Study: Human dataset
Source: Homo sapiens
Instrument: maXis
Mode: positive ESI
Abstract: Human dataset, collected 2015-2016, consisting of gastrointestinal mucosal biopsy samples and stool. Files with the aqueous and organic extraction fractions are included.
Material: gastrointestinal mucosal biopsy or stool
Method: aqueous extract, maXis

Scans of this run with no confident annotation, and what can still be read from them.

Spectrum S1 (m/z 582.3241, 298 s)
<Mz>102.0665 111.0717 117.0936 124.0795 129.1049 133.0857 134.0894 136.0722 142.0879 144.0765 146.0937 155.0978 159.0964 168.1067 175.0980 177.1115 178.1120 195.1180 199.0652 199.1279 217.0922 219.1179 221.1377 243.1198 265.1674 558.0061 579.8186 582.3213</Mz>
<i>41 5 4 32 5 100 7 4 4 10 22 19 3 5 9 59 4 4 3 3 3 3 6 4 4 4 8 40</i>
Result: Tentative composition C24H53ClNO12+.
Peaks:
133.0857 C6H13O3+
177.1115 C8H17O4+
221.1377 C10H21O5+
Candidates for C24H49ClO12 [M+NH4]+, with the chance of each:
OCCOCCOCCOCCOCCOCCOCCOCCOCCOCCOCCOCCCl: 50%
other: 50%

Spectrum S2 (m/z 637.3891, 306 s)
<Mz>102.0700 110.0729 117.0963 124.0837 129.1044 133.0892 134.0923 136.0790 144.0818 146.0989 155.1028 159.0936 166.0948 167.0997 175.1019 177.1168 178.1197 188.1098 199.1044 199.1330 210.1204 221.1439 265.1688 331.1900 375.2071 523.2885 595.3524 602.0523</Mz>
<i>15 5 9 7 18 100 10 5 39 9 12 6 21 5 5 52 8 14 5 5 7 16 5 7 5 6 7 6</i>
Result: Tentative composition C33H58NaO10+. This spectrum alone may not be enough to confirm it. Some main peaks are unassigned, so the spectrum may be mixed.

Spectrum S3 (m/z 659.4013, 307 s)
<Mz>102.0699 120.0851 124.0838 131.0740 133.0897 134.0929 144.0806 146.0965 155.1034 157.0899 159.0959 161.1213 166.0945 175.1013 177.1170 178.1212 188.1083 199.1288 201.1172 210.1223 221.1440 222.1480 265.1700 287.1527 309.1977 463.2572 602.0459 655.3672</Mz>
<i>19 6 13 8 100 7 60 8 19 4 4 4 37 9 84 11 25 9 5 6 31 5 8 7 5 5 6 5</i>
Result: Low-mass fragments fit 146.0965 C10H12N+, 144.0806 C10H10N+.

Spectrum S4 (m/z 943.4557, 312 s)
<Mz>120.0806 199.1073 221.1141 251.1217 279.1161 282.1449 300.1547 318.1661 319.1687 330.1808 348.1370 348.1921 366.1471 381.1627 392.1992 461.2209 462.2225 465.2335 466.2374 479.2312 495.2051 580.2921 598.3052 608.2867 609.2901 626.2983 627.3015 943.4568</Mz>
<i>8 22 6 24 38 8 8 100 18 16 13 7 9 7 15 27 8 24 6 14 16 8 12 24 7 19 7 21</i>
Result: Tentative composition C45H67N8O12S+.
Peaks:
120.0806 C8H10N+
221.1141 C9H13N6O+
943.4568 C45H67N8O12S+ (precursor)

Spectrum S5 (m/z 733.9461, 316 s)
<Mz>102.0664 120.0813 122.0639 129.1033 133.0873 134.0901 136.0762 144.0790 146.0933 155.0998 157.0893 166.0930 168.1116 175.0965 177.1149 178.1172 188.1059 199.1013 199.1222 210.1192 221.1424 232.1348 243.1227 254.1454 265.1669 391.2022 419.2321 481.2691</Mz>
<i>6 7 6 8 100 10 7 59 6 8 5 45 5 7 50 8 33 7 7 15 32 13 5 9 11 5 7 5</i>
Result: Low-mass fragments fit 136.0762 C8H10NO+, 120.0813 C8H10N+.

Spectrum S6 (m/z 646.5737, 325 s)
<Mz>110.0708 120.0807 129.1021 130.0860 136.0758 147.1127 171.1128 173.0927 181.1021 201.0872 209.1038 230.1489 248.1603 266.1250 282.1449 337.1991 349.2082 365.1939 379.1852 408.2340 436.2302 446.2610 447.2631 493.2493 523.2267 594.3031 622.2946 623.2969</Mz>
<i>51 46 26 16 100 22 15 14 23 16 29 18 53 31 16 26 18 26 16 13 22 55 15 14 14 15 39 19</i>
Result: Low-mass fragments fit 136.0758 C8H10NO+, 129.1021 C6H13N2O+, 120.0807 C8H10N+.

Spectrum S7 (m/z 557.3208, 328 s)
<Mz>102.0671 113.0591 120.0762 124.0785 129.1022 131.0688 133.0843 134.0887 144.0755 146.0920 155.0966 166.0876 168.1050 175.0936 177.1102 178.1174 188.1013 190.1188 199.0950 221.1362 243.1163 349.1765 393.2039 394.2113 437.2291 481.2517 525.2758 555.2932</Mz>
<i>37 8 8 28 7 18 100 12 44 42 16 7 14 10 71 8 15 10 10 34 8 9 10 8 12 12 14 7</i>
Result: Low-mass fragments fit 144.0755 C5H10N3O2+, 129.1022 C6H13N2O+.

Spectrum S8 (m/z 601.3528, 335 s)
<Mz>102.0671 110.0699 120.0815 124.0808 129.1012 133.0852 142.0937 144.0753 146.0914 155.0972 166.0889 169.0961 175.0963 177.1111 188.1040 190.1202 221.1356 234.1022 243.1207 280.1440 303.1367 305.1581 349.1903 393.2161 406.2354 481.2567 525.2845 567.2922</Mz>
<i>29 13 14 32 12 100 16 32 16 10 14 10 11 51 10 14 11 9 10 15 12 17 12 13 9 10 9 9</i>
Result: Low-mass fragments fit 146.0914 C5H12N3O2+, 144.0753 C5H10N3O2+.

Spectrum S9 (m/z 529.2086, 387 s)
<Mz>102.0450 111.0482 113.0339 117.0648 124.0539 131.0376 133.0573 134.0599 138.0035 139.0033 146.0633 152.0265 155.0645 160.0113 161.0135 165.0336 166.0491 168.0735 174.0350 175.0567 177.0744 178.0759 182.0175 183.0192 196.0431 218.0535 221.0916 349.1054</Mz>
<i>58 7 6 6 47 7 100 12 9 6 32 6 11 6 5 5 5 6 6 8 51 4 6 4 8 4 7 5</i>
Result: Low-mass fragments fit 117.0648 C4H9N2O2+, 113.0339 C4H5N2O2+.

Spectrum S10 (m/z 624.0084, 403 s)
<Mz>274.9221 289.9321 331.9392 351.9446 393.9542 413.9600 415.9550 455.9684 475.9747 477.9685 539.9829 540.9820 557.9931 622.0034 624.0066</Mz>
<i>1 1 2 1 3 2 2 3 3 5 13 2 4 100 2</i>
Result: Likely inorganic or metal-containing ion.

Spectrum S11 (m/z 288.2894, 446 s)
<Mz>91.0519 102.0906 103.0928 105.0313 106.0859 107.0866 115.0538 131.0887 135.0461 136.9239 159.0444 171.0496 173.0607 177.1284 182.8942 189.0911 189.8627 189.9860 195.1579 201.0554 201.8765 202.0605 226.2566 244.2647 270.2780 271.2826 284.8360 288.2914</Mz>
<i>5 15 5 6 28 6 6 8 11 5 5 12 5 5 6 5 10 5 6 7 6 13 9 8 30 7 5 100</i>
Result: Precursor loses H2O to 270.2780. Low-mass fragments fit 106.0859 C4H12NO2+. Formula candidates: C17H38NO2+ 0.24.

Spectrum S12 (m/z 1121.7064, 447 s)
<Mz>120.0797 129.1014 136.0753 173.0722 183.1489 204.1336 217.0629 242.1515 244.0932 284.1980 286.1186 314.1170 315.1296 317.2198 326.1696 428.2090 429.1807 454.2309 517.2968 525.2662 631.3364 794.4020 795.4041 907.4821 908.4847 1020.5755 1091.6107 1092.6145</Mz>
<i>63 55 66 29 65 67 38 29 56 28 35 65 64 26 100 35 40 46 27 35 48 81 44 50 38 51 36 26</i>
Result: Low-mass fragments fit 120.0797 C8H10N+.

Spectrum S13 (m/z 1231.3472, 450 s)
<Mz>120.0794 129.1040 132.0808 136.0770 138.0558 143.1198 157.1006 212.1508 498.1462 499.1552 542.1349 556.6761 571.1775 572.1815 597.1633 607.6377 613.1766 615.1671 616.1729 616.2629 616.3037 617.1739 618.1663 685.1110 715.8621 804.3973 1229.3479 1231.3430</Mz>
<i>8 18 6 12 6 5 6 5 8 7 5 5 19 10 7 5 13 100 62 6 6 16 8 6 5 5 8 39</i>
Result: Low-mass fragments fit 157.1006 C12H13+, 132.0808 C9H10N+.

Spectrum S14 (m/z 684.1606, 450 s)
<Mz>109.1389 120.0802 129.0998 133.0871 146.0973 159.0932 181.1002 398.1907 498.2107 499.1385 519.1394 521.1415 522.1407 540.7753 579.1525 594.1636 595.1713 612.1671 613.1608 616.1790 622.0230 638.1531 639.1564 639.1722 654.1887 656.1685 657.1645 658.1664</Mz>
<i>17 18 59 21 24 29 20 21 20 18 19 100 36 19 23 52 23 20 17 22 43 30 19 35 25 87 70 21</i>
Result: Precursor loses CH2O2 to 638.1531. Low-mass fragments fit 120.0802 C8H10N+.

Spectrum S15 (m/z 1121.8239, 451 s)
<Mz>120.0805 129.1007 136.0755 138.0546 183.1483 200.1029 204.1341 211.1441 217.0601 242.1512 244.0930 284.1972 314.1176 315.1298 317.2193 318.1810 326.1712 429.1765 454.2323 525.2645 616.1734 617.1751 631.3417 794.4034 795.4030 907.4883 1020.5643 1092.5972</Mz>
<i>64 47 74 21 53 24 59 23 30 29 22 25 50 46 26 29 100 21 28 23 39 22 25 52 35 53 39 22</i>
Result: Low-mass fragments fit 136.0755 C8H10NO+, 120.0805 C8H10N+.
